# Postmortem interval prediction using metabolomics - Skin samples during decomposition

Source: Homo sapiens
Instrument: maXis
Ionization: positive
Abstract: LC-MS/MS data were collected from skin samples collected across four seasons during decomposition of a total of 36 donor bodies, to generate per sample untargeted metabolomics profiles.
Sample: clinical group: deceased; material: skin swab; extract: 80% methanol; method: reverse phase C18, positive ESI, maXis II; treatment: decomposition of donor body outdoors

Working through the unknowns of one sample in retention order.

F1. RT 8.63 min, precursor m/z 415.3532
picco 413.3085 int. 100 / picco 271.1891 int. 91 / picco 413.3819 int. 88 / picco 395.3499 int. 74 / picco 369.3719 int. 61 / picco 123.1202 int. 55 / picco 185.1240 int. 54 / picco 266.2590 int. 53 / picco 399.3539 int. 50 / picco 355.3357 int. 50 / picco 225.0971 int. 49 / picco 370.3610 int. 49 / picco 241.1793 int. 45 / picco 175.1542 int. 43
Best ion formula, uncertain: C28H47O2+. This scan alone may not settle the call. Much of the strong signal is not assigned to this ion.

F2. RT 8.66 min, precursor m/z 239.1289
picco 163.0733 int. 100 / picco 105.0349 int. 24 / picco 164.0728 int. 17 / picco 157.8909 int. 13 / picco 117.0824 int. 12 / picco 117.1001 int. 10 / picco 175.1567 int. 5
Ion formula C13H19O4+; adduct and structure open. This scan alone may not settle the call. Much of the strong signal is not assigned to this ion.

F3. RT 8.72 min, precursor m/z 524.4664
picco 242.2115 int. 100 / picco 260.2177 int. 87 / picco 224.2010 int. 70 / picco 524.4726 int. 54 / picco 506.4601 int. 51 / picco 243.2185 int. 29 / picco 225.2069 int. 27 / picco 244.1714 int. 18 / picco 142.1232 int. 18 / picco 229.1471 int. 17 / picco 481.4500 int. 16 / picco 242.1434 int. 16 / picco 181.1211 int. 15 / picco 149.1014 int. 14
Best ion formula, uncertain: C32H62NO4+. Estimated probability 0.71.
Peak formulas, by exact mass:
  524.4726 C32H62NO4+ (precursor)
  506.4601 C32H60NO3+ (H2O lost)
  244.1714 C16H22NO+
  242.2115 C14H28NO2+
  224.2010 C14H26NO+
  181.1211 C11H17O2+
  142.1232 C8H16NO+

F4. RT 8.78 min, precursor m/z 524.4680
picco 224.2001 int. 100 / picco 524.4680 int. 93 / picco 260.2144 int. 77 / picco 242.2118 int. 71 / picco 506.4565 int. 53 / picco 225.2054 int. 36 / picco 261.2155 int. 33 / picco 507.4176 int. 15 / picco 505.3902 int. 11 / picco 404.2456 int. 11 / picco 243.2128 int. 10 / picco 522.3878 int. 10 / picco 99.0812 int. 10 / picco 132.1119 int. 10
A weak lead: Cer 32:2;O3, C32H61NO4, [M+H]+. Estimated probability 0.58.
Peak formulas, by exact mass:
  524.4680 C32H62NO4+ (precursor)
  506.4565 C32H60NO3+ (H2O lost)
  242.2118 C14H28NO2+
  224.2001 C14H26NO+
  99.0812 C6H11O+

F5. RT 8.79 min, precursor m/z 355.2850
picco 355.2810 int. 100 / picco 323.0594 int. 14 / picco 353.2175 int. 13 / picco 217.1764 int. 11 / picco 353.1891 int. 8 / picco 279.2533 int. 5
Best ion formula, uncertain: C21H39O4+. This scan alone may not settle the call.

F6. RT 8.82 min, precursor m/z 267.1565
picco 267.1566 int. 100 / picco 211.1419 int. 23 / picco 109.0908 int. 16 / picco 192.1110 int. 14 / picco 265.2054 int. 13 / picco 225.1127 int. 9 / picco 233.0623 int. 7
Best ion formula, uncertain: C15H23O4+. This scan alone may not settle the call.

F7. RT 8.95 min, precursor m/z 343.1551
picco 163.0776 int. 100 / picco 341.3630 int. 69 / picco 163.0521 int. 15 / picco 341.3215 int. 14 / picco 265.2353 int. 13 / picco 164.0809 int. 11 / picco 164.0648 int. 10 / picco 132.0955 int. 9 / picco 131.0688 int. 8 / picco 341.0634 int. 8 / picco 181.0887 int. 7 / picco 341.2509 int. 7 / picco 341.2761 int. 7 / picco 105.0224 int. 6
Ion formula C20H23O5+; adduct and structure open. This scan alone may not settle the call. Much of the strong signal is not assigned to this ion.

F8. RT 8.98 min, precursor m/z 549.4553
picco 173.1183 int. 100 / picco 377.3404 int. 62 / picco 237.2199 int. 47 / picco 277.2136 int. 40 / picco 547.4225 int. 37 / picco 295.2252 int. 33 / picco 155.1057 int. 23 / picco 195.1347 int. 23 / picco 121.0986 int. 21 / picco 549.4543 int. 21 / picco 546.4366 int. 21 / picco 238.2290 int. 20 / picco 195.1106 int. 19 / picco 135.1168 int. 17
Formula: undetermined. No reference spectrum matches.

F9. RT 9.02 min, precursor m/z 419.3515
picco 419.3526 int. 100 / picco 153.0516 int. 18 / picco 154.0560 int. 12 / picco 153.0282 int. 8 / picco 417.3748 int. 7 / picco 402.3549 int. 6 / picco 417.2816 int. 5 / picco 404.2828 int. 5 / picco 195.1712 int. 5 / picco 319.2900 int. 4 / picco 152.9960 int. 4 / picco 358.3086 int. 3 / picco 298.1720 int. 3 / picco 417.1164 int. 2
Best ion formula, uncertain: C27H47O3+. This scan alone may not settle the call.

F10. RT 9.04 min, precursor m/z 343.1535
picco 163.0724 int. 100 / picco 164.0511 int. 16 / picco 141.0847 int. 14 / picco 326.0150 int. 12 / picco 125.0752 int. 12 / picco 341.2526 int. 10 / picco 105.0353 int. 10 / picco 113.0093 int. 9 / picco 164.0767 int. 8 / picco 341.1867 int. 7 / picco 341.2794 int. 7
Likely Di(propylene glycol) dibenzoate, CC(COCC(C)OC(=O)c1ccccc1)OC(=O)c1ccccc1 (C20H22O5, [M+H]+). Much of the strong signal is not assigned to this ion.

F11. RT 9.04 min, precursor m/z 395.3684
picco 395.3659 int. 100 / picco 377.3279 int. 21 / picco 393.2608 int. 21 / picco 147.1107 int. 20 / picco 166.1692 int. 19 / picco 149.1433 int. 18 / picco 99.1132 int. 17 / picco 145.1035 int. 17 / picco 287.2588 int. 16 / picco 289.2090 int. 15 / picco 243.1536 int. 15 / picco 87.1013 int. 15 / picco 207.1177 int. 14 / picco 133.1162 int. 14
Best ion formula, uncertain: C29H47+. This scan alone may not settle the call. Much of the strong signal is not assigned to this ion.

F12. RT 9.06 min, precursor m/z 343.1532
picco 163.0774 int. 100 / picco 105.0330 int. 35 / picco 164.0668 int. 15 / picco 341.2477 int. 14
Best ion formula, uncertain: C20H23O5+. This scan alone may not settle the call. Much of the strong signal is not assigned to this ion.

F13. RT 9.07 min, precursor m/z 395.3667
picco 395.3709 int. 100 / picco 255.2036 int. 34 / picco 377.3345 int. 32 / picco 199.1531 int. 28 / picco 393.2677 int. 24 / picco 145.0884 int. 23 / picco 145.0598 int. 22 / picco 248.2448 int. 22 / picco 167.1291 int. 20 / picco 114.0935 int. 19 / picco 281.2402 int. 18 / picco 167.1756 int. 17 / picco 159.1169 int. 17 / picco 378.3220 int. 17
Best ion formula, uncertain: C29H47+. This scan alone may not settle the call. Much of the strong signal is not assigned to this ion.

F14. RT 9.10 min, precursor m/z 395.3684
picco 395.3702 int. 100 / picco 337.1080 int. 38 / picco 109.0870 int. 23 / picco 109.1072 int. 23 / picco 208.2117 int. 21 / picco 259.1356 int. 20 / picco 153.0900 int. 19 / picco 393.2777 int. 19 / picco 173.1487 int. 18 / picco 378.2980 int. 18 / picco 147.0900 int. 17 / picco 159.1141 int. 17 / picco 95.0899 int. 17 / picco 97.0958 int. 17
Best ion formula, uncertain: C29H47+. This scan alone may not settle the call. Much of the strong signal is not assigned to this ion.

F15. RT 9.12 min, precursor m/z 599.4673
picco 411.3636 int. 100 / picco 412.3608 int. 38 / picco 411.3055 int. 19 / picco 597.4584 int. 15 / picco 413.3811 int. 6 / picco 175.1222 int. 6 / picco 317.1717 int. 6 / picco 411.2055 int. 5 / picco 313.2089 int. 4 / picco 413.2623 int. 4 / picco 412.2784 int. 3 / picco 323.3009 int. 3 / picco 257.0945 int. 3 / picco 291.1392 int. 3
Best ion formula, uncertain: C38H63O5+. This scan alone may not settle the call. Estimated probability 0.72.
Peak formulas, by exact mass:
  413.3811 C29H49O+
  411.3636 C29H47O+
  317.1717 C19H25O4+
Possible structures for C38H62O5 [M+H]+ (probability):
  CCC(CCC(C)C1CCC2C3C(=O)C=C4CC(OC(=O)CCCCCCCC(=O)O)CCC4(C)C3CCC12C)C(C)C (in silico) 0.10
  other 0.90

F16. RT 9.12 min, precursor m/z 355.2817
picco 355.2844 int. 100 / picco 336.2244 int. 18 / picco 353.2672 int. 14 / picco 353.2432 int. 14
Best ion formula, uncertain: C21H39O4+. This scan alone may not settle the call.

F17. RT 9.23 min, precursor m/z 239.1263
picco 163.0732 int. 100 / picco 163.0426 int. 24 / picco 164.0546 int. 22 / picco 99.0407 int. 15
Best ion formula, uncertain: C13H19O4+. This scan alone may not settle the call. Much of the strong signal is not assigned to this ion.

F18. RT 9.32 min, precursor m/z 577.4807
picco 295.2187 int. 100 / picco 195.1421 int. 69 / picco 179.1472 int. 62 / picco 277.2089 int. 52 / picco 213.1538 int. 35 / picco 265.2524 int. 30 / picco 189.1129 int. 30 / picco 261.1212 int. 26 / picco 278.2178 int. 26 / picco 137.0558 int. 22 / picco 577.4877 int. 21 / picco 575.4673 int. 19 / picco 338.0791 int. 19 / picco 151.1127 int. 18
Best ion formula, uncertain: C36H65O5+. This scan alone may not settle the call. Much of the strong signal is not assigned to this ion.

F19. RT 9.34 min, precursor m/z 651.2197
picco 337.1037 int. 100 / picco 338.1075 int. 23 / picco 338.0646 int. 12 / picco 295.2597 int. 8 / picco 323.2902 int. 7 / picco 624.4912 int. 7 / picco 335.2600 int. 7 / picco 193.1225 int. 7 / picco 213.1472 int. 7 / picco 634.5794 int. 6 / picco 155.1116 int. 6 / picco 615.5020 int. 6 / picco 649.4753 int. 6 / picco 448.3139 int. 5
Ion formula C36H36NaO10+; adduct and structure open. This scan alone may not settle the call. Estimated probability 0.91.
Peak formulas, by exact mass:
  193.1225 C12H17O2+

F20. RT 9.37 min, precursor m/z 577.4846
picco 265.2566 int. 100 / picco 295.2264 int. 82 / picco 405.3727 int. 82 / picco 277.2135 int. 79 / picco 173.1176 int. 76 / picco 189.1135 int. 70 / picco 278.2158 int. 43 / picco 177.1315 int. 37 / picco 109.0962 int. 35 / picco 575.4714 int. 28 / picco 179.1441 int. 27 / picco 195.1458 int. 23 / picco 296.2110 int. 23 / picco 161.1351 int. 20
Best ion formula, uncertain: C36H65O5+. This scan alone may not settle the call.

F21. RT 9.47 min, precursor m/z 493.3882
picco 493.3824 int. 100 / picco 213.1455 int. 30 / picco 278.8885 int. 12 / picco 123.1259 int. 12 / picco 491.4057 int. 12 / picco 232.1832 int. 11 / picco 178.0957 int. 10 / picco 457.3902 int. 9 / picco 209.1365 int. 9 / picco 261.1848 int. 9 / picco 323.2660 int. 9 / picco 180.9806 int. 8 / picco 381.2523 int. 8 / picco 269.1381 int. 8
Best ion formula, uncertain: C28H54NaO5+. This scan alone may not settle the call.

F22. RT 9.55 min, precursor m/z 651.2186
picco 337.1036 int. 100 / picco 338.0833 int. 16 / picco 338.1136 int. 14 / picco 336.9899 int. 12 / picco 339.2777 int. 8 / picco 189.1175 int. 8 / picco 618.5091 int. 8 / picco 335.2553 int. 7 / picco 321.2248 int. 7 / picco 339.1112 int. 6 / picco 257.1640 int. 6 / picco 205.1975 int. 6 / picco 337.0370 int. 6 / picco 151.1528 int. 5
Ion formula C36H36NaO10+; adduct and structure open. This scan alone may not settle the call. Estimated probability 0.96.
Peak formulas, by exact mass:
  205.1975 C15H25+

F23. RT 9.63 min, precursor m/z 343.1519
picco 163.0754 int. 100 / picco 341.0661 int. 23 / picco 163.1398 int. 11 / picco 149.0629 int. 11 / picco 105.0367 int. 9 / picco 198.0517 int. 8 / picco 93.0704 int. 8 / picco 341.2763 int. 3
Likely Di(propylene glycol) dibenzoate, CC(COCC(C)OC(=O)c1ccccc1)OC(=O)c1ccccc1 (C20H22O5, [M+H]+). Estimated probability 0.82.
Peak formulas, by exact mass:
  163.0754 C10H11O2+ from *CC(C)OC(=O)c1ccccc1
  93.0704 C7H9+
Possible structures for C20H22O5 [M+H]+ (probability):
  Di(propylene glycol) dibenzoate, CC(COCC(C)OC(=O)c1ccccc1)OC(=O)c1ccccc1 0.82
  other 0.18

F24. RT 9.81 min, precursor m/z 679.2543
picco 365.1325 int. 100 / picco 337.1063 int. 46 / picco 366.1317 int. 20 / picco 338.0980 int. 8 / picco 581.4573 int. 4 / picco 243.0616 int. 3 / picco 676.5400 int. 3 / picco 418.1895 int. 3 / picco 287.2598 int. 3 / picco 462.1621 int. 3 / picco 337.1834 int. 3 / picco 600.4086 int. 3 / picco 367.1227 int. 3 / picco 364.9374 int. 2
Tentative formulas, best first: C31H44NaO15+ (80% of fragment height). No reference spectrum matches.

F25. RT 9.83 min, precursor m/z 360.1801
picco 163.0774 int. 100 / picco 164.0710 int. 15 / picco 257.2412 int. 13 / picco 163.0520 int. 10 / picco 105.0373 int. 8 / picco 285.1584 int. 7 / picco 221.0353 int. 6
Ion formula C20H26NO5+; adduct and structure open. This scan alone may not settle the call. Much of the strong signal is not assigned to this ion.

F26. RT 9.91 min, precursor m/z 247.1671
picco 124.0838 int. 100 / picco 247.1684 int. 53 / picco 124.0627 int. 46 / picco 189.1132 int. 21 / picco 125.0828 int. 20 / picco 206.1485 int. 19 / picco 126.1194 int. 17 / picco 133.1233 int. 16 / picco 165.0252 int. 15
Best ion formula, uncertain: C12H19N6+. This scan alone may not settle the call.

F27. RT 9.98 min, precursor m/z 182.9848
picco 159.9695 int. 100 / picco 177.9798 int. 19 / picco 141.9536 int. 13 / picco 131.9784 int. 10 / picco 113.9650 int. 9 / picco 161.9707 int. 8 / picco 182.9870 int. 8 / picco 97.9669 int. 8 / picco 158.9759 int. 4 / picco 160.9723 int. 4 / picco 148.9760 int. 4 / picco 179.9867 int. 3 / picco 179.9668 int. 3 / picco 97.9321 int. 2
Likely inorganic or metal-containing ion. Estimated probability 0.80.
